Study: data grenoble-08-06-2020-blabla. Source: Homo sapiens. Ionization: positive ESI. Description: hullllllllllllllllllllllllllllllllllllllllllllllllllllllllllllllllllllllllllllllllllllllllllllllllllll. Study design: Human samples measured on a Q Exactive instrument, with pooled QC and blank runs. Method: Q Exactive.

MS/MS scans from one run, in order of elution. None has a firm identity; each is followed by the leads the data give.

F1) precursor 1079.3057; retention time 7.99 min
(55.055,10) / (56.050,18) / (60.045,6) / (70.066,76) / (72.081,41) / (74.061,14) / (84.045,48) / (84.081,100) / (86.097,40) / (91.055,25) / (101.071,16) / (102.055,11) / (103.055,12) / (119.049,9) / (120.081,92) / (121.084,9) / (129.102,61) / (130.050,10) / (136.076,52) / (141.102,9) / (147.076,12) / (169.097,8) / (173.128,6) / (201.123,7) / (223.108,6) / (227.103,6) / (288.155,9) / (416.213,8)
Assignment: Low-mass fragments fit 130.050 C5H8NO3+, 129.102 C6H13N2O+, 120.081 C8H10N+, 119.049 C8H7O+, 103.055 C8H7+, 102.055 C4H8NO2+, 101.071 C4H9N2O+, 91.055 C7H7+, 86.097 C5H12N+, 84.081 C5H10N+, 84.045 C4H6NO+, 74.061 C3H8NO+, 72.081 C4H10N+, 70.066 C4H8N+. Commonly read as 120.081 (phenylalanine immonium), 91.055 (benzyl or tropylium), 86.097 (leucine or isoleucine immonium), though other structures fit. No confident formula. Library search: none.

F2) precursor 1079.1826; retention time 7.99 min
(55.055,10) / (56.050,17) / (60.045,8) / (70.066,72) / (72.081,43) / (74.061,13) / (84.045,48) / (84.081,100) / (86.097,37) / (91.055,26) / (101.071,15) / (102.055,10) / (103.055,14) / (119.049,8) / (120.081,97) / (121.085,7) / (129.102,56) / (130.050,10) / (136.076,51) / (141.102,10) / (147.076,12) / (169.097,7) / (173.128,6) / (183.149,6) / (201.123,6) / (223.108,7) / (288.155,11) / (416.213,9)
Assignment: Low-mass fragments fit 136.076 C8H10NO+, 130.050 C5H8NO3+, 129.102 C6H13N2O+, 120.081 C8H10N+, 119.049 C8H7O+, 103.055 C8H7+, 102.055 C4H8NO2+, 101.071 C4H9N2O+, 91.055 C7H7+, 86.097 C5H12N+, 84.081 C5H10N+, 84.045 C4H6NO+, 74.061 C3H8NO+, 72.081 C4H10N+, 70.066 C4H8N+. Commonly read as 136.076 (tyrosine immonium), 120.081 (phenylalanine immonium), 91.055 (benzyl or tropylium), though other structures fit. No confident formula. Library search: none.

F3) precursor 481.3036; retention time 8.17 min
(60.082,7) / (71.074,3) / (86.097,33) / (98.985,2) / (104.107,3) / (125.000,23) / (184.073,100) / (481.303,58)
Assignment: Low-mass fragments fit 86.097 C5H12N+. Tentative formulas, best first: C27H42N2NaO4+ (90% of fragment height). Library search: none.
